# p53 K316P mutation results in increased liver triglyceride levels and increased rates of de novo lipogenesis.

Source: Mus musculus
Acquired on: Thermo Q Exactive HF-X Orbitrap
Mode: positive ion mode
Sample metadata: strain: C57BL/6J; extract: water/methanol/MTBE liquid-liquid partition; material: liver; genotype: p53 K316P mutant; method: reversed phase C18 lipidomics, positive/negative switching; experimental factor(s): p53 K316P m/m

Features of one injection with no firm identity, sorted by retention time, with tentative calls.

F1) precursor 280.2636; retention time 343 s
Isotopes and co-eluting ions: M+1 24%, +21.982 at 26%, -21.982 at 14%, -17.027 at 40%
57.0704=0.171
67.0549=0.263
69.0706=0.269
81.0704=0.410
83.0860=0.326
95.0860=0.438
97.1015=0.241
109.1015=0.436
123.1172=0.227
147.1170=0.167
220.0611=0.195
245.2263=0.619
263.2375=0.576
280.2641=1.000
Composition C18H34NO+; not identified further.
Peak formulas, by exact mass: m/z 280.2641 C18H34NO+ precursor; m/z 263.2375 C18H31O+ (loss of NH3); m/z 245.2263 C18H29+ (loss of H2O + NH3); m/z 147.1170 C11H15+; m/z 123.1172 C9H15+; m/z 109.1015 C8H13+; m/z 97.1015 C7H13+; m/z 95.0860 C7H11+; m/z 83.0860 C6H11+; m/z 81.0704 C6H9+; m/z 69.0706 C5H9+; m/z 67.0549 C5H7+; m/z 57.0704 C4H9+

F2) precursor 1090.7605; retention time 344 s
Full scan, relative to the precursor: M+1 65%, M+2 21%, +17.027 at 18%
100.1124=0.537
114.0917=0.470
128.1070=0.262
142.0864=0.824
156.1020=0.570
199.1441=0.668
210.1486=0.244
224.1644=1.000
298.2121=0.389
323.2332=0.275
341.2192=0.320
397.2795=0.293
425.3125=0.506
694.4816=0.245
Likely formula C55H99N11O11 ([M+H]+, ion C55H100N11O11+).
Peak formulas, by exact mass: m/z 323.2332 C18H31N2O3+; m/z 224.1644 C13H22NO2+; m/z 210.1486 C10H18N4O+•; m/z 199.1441 C10H19N2O2+; m/z 156.1020 C8H14NO2+; m/z 142.0864 C7H12NO2+; m/z 128.1070 C7H14NO+; m/z 114.0917 C6H12NO+; m/z 100.1124 C6H14N+
Possible structures for C55H99N11O11 [M+H]+ (probability): CCC1NC(=O)CN(C)C(=O)C(C(C)C)N(C)C(=O)C(CC(C)C)N(C)C(=O)C(CC(C)C)N(C)C(=O)C(C)NC(=O)C(C)NC(=O)C(CC(C)C)N(C)C(=O)C(C(C)C)NC(=O)C(CC(C)C)N(C)C(=O)CN(C)C1=O (0.17); other (0.83)

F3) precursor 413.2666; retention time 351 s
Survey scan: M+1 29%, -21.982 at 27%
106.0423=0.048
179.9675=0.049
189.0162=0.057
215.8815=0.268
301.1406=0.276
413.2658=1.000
Composition C24H38NaO4+; not identified further. This scan alone may not settle the call.

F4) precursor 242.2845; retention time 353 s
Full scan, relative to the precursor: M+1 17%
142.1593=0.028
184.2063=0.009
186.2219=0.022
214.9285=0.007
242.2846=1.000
[M]+ of C16H36N; probably Tetrabutylammonium, CCCC[N+](CCCC)(CCCC)CCCC or a near isomer. Likely class: Organonitrogen compounds.
Peak formulas, by exact mass: m/z 242.2846 C16H36N+ precursor; m/z 186.2219 C12H28N+ (loss of C4H8); m/z 184.2063 C12H26N+ (loss of C4H10); m/z 142.1593 C9H20N+
Possible structures for C16H36N [M]+ (probability): Tetrabutylammonium, CCCC[N+](CCCC)(CCCC)CCCC (0.39); other (0.61)

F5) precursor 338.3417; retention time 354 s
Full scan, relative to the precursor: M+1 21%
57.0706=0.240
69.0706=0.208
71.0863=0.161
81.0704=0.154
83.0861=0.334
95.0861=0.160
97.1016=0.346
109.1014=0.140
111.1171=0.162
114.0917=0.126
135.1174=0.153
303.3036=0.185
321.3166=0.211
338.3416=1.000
Likely formula C22H43NO ([M+H]+, ion C22H44NO+). Likely class: Fatty Acyls.
Peak formulas, by exact mass: m/z 338.3416 C22H44NO+ precursor; m/z 321.3166 C22H41O+ (loss of NH3); m/z 135.1174 C10H15+; m/z 114.0917 C6H12NO+; m/z 111.1171 C8H15+; m/z 109.1014 C8H13+; m/z 97.1016 C7H13+; m/z 95.0861 C7H11+; m/z 83.0861 C6H11+; m/z 81.0704 C6H9+; m/z 71.0863 C5H11+; m/z 69.0706 C5H9+; m/z 57.0706 C4H9+

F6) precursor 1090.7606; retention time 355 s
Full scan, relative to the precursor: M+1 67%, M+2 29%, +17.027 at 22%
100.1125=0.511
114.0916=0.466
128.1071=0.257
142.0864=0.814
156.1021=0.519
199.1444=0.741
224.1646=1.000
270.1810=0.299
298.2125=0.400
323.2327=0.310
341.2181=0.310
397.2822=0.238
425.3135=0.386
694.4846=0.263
Likely formula C55H99N11O11 ([M+H]+, ion C55H100N11O11+).
Peak formulas, by exact mass: m/z 224.1646 C13H22NO2+; m/z 199.1444 C10H19N2O2+; m/z 156.1021 C8H14NO2+; m/z 142.0864 C7H12NO2+; m/z 128.1071 C7H14NO+; m/z 114.0916 C6H12NO+; m/z 100.1125 C6H14N+
Possible structures for C55H99N11O11 [M+H]+ (probability): CCC1NC(=O)CN(C)C(=O)C(C(C)C)N(C)C(=O)C(CC(C)C)N(C)C(=O)C(CC(C)C)N(C)C(=O)C(C)NC(=O)C(C)NC(=O)C(CC(C)C)N(C)C(=O)C(C(C)C)NC(=O)C(CC(C)C)N(C)C(=O)CN(C)C1=O (0.17); other (0.83)

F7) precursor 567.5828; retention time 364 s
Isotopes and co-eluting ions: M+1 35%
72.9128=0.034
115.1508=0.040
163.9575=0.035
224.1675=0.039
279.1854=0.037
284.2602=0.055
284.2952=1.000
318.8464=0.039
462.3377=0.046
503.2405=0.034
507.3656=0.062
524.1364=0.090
Composition C36H75N2O2+; not identified further. This scan alone may not settle the call.
Peak formulas, by exact mass: m/z 284.2952 C18H38NO+; m/z 284.2602 C17H34NO2+

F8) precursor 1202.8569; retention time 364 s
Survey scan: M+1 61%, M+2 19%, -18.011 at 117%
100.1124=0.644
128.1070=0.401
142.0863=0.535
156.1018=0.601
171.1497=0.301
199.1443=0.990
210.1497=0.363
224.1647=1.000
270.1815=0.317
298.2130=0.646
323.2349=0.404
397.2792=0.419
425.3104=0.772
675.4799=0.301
Small ions: 100.1124 C6H14N+.

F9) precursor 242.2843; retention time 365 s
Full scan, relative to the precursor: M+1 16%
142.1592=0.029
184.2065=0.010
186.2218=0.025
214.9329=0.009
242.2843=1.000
[M]+ of C16H36N; probably Tetrabutylammonium, CCCC[N+](CCCC)(CCCC)CCCC or a near isomer. Likely class: Organonitrogen compounds.
Peak formulas, by exact mass: m/z 242.2843 C16H36N+ precursor; m/z 186.2218 C12H28N+ (loss of C4H8); m/z 184.2065 C12H26N+ (loss of C4H10); m/z 142.1592 C9H20N+
Possible structures for C16H36N [M]+ (probability): Tetrabutylammonium, CCCC[N+](CCCC)(CCCC)CCCC (0.39); other (0.61)

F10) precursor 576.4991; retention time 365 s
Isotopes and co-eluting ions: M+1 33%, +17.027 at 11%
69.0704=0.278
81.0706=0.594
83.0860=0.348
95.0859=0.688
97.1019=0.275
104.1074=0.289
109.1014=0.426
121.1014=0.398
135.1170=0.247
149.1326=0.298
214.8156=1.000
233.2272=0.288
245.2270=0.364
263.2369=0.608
Ion formula probably C36H66NO4+.
Peak formulas, by exact mass: m/z 263.2369 C18H31O+; m/z 245.2270 C18H29+; m/z 233.2272 C17H29+; m/z 149.1326 C11H17+; m/z 135.1170 C10H15+; m/z 121.1014 C9H13+; m/z 109.1014 C8H13+; m/z 97.1019 C7H13+; m/z 95.0859 C7H11+; m/z 83.0860 C6H11+; m/z 81.0706 C6H9+; m/z 69.0704 C5H9+

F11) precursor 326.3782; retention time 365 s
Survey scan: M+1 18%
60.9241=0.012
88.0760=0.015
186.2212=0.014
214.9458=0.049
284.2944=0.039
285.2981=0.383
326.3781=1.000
Ion formula probably C22H48N+.

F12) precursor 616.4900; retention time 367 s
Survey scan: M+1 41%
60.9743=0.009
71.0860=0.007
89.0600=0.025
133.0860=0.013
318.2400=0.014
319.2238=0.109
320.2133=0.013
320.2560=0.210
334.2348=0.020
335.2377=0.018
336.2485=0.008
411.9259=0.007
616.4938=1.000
Tentative formulas, best first: C33H66N3O7+ (score 0.11, explains 80%). Small ions: 89.0600 C4H9O2+.

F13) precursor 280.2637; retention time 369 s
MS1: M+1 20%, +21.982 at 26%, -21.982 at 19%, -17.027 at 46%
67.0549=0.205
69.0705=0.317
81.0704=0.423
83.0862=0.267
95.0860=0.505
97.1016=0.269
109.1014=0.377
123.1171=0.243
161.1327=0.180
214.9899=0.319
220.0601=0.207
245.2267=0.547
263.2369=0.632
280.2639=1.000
Composition C18H34NO+; not identified further. Likely class: Fatty Acyls.
Peak formulas, by exact mass: m/z 280.2639 C18H34NO+ precursor; m/z 263.2369 C18H31O+ (loss of NH3); m/z 245.2267 C18H29+ (loss of H2O + NH3); m/z 123.1171 C9H15+; m/z 109.1014 C8H13+; m/z 97.1016 C7H13+; m/z 95.0860 C7H11+; m/z 83.0862 C6H11+; m/z 81.0704 C6H9+; m/z 69.0705 C5H9+; m/z 67.0549 C5H7+

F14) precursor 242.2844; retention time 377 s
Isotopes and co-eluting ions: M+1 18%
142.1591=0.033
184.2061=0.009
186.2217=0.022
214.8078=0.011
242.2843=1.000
[M]+ of C16H36N; probably Tetrabutylammonium, CCCC[N+](CCCC)(CCCC)CCCC or a near isomer. Likely class: Organonitrogen compounds.
Peak formulas, by exact mass: m/z 242.2843 C16H36N+ precursor; m/z 186.2217 C12H28N+ (loss of C4H8); m/z 184.2061 C12H26N+ (loss of C4H10); m/z 142.1591 C9H20N+
Possible structures for C16H36N [M]+ (probability): Tetrabutylammonium, CCCC[N+](CCCC)(CCCC)CCCC (0.40); other (0.60)

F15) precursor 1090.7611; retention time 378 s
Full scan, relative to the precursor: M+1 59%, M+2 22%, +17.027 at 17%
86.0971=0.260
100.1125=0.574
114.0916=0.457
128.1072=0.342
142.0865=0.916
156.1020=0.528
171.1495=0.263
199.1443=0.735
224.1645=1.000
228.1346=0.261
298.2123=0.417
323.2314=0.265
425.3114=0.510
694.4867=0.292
Likely formula C55H99N11O11 ([M+H]+, ion C55H100N11O11+).
Peak formulas, by exact mass: m/z 228.1346 C10H18N3O3+; m/z 224.1645 C13H22NO2+; m/z 199.1443 C10H19N2O2+; m/z 171.1495 C9H19N2O+; m/z 156.1020 C8H14NO2+; m/z 142.0865 C7H12NO2+; m/z 128.1072 C7H14NO+; m/z 114.0916 C6H12NO+; m/z 100.1125 C6H14N+; m/z 86.0971 C5H12N+
Possible structures for C55H99N11O11 [M+H]+ (probability): CCC1NC(=O)CN(C)C(=O)C(C(C)C)N(C)C(=O)C(CC(C)C)N(C)C(=O)C(CC(C)C)N(C)C(=O)C(C)NC(=O)C(C)NC(=O)C(CC(C)C)N(C)C(=O)C(C(C)C)NC(=O)C(CC(C)C)N(C)C(=O)CN(C)C1=O (0.17); other (0.83)

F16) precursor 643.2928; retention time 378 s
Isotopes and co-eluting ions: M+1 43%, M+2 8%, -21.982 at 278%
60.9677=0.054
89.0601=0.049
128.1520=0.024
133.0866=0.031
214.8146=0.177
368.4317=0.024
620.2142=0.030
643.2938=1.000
Composition C33H50NaO7P2+; not identified further. Another ion of the same compound would help confirm this.

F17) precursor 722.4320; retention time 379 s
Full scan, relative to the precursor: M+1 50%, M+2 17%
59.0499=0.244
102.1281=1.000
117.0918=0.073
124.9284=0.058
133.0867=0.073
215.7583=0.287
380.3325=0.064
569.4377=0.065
Tentative formulas, best first: C35H64NO14+ (score 0.55, explains 69%). If C35H64NO14+: peaks explained: 380.3325 C27H42N+, 133.0867 C6H13O3+, 117.0918 C6H13O2+, 59.0499 C3H7O+.

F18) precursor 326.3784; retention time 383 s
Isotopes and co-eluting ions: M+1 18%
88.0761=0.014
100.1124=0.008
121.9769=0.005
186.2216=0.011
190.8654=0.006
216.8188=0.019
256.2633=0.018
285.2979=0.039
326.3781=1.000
Ion formula probably C22H48N+.

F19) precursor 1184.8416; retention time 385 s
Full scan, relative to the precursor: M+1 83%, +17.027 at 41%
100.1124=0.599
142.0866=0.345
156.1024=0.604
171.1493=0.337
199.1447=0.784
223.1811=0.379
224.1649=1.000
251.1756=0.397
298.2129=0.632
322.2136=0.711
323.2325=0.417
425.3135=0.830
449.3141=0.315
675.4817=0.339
[M+H]+ of C62H109N11O11; a weak lead is CC=CCC(C)C=C1C(=O)NC(CC)C(=O)N(C)CC(=O)N(C)C(CC(C)C)C(=O)NC(C(C)C)C(=O)N(C)C(CC(C)C)C(=O)NC(C)C(=O)NC(C)C(=O)N(C)C(CC(C)C)C(=O)N(C)C(CC(C)C)C(=O)N(C)C(C(C)C)C(=O)N1C or something close to it.
Peak formulas, by exact mass: m/z 322.2136 C17H28N3O3+; m/z 298.2129 C15H28N3O3+; m/z 251.1756 C14H23N2O2+; m/z 224.1649 C13H22NO2+; m/z 223.1811 C13H23N2O+; m/z 199.1447 C10H19N2O2+; m/z 171.1493 C9H19N2O+; m/z 156.1024 C8H14NO2+; m/z 142.0866 C7H12NO2+; m/z 100.1124 C6H14N+
Possible structures (probability): CC=CCC(C)C=C1C(=O)NC(CC)C(=O)N(C)CC(=O)N(C)C(CC(C)C)C(=O)NC(C(C)C)C(=O)N(C)C(CC(C)C)C(=O)NC(C)C(=O)NC(C)C(=O)N(C)C(CC(C)C)C(=O)N(C)C(CC(C)C)C(=O)N(C)C(C(C)C)C(=O)N1C as [M+H]+ (0.21); CC=CCC(C)C1CC(C)C2C(=O)N(C)C1C(=O)NC(CC)C(=O)N(C)CC(=O)N(C)C(CC(C)C)C(=O)NC(C(C)C)C(=O)N(C)C(CC(C)C)C(=O)NC(C)C(=O)NC(C)C(=O)N(C)C(CC(C)C)C(=O)N(C)C(CC(C)C)C(=O)N2C as [M+H]+ (0.05); Isocyclosporin A, CC=CCC(C)C1OC(=O)C(C(C)C)N(C)C(=O)C(CC(C)C)N(C)C(=O)C(CC(C)C)N(C)C(=O)C(C)NC(=O)C(C)NC(=O)C(CC(C)C)N(C)C(=O)C(C(C)C)NC(=O)C(CC(C)C)N(C)C(=O)CN(C)C(=O)C(CC)NC(=O)C1NC as [M+H-H2O]+ (0.03); other (0.71)

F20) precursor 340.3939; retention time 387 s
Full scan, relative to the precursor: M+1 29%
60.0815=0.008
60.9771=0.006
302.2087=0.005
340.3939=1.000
Composition C23H50N+; not identified further. This scan alone may not settle the call.

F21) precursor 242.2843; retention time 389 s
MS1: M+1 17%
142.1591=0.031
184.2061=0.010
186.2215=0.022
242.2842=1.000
[M]+ of C16H36N; probably Tetrabutylammonium, CCCC[N+](CCCC)(CCCC)CCCC or a near isomer.
Peak formulas, by exact mass: m/z 242.2842 C16H36N+ precursor; m/z 186.2215 C12H28N+ (loss of C4H8); m/z 184.2061 C12H26N+ (loss of C4H10); m/z 142.1591 C9H20N+
Possible structures for C16H36N [M]+ (probability): Tetrabutylammonium, CCCC[N+](CCCC)(CCCC)CCCC (0.48); other (0.52)

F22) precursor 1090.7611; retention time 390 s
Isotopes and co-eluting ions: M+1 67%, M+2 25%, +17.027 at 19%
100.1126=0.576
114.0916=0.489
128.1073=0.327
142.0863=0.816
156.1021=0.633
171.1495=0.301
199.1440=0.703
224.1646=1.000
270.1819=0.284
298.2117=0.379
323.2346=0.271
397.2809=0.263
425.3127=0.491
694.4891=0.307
Likely formula C55H99N11O11 ([M+H]+, ion C55H100N11O11+).
Peak formulas, by exact mass: m/z 323.2346 C18H31N2O3+; m/z 298.2117 C11H24N9O+; m/z 270.1819 C13H24N3O3+; m/z 224.1646 C13H22NO2+; m/z 199.1440 C10H19N2O2+; m/z 171.1495 C9H19N2O+; m/z 156.1021 C8H14NO2+; m/z 142.0863 C7H12NO2+; m/z 128.1073 C7H14NO+; m/z 114.0916 C6H12NO+; m/z 100.1126 C6H14N+
Possible structures for C55H99N11O11 [M+H]+ (probability): CCC1NC(=O)CN(C)C(=O)C(C(C)C)N(C)C(=O)C(CC(C)C)N(C)C(=O)C(CC(C)C)N(C)C(=O)C(C)NC(=O)C(C)NC(=O)C(CC(C)C)N(C)C(=O)C(C(C)C)NC(=O)C(CC(C)C)N(C)C(=O)CN(C)C1=O (0.17); other (0.83)

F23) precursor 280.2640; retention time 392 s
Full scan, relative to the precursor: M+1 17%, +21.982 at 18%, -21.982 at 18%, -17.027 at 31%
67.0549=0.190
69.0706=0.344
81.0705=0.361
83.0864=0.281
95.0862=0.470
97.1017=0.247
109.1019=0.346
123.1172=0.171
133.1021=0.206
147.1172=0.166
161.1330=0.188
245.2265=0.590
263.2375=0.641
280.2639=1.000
Likely the lipid FA 18:2 amide (C18H33NO, [M+H]+).
Peak formulas, by exact mass: m/z 280.2639 C18H34NO+ precursor; m/z 263.2375 C18H31O+ (loss of NH3); m/z 245.2265 C18H29+ (loss of H2O + NH3); m/z 147.1172 C11H15+; m/z 133.1021 C10H13+; m/z 123.1172 C9H15+; m/z 109.1019 C8H13+; m/z 97.1017 C7H13+; m/z 95.0862 C7H11+; m/z 83.0864 C6H11+; m/z 81.0705 C6H9+; m/z 69.0706 C5H9+; m/z 67.0549 C5H7+

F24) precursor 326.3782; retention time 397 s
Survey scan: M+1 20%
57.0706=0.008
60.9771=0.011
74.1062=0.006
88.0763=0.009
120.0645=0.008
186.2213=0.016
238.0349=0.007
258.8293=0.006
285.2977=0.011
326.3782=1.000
Ion formula probably C22H48N+.

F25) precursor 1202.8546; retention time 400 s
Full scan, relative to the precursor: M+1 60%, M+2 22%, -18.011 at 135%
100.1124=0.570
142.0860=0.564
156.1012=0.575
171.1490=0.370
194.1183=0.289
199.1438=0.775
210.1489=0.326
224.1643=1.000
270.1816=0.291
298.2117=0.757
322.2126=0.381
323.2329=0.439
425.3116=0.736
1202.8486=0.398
Likely formula C62H111N11O12 ([M+H]+, ion C62H112N11O12+). This scan alone may not settle the call.
Peak formulas, by exact mass: m/z 1202.8486 C62H112N11O12+ precursor; m/z 298.2117 C11H24N9O+; m/z 270.1816 C13H24N3O3+; m/z 210.1489 C12H20NO2+; m/z 194.1183 C11H16NO2+; m/z 171.1490 C9H19N2O+; m/z 142.0860 C7H12NO2+; m/z 100.1124 C6H14N+

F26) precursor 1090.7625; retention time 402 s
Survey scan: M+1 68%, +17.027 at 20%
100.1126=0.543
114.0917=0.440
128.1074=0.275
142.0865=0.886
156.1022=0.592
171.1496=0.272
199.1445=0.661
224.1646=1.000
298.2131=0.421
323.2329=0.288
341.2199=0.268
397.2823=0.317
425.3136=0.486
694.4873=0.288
Likely formula C55H99N11O11 ([M+H]+, ion C55H100N11O11+).
Peak formulas, by exact mass: m/z 298.2131 C15H28N3O3+; m/z 224.1646 C13H22NO2+; m/z 199.1445 C10H19N2O2+; m/z 171.1496 C9H19N2O+; m/z 156.1022 C8H14NO2+; m/z 142.0865 C7H12NO2+; m/z 128.1074 C7H14NO+; m/z 114.0917 C6H12NO+; m/z 100.1126 C6H14N+
Possible structures for C55H99N11O11 [M+H]+ (probability): CCC1NC(=O)CN(C)C(=O)C(C(C)C)N(C)C(=O)C(CC(C)C)N(C)C(=O)C(CC(C)C)N(C)C(=O)C(C)NC(=O)C(C)NC(=O)C(CC(C)C)N(C)C(=O)C(C(C)C)NC(=O)C(CC(C)C)N(C)C(=O)CN(C)C1=O (0.17); other (0.83)

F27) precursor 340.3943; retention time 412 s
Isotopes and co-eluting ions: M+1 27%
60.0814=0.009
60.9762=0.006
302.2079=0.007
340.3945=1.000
Ion formula probably C23H50N+. This scan alone may not settle the call.

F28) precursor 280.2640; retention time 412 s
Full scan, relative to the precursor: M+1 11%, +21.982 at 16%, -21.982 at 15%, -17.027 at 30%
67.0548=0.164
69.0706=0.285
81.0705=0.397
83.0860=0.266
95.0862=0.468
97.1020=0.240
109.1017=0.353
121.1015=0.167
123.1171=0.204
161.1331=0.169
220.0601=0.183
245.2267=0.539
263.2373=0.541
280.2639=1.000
Composition C18H34NO+; not identified further.
Peak formulas, by exact mass: m/z 280.2639 C18H34NO+ precursor; m/z 263.2373 C18H31O+ (loss of NH3); m/z 245.2267 C18H29+ (loss of H2O + NH3); m/z 123.1171 C9H15+; m/z 121.1015 C9H13+; m/z 109.1017 C8H13+; m/z 97.1020 C7H13+; m/z 95.0862 C7H11+; m/z 83.0860 C6H11+; m/z 81.0705 C6H9+; m/z 69.0706 C5H9+; m/z 67.0548 C5H7+

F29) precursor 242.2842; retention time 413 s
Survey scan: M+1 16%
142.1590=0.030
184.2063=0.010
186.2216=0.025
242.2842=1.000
[M]+ of C16H36N; probably Tetrabutylammonium, CCCC[N+](CCCC)(CCCC)CCCC or a near isomer. Likely class: Organonitrogen compounds.
Peak formulas, by exact mass: m/z 242.2842 C16H36N+ precursor; m/z 186.2216 C12H28N+ (loss of C4H8); m/z 184.2063 C12H26N+ (loss of C4H10); m/z 142.1590 C9H20N+
Possible structures for C16H36N [M]+ (probability): Tetrabutylammonium, CCCC[N+](CCCC)(CCCC)CCCC (0.48); other (0.52)
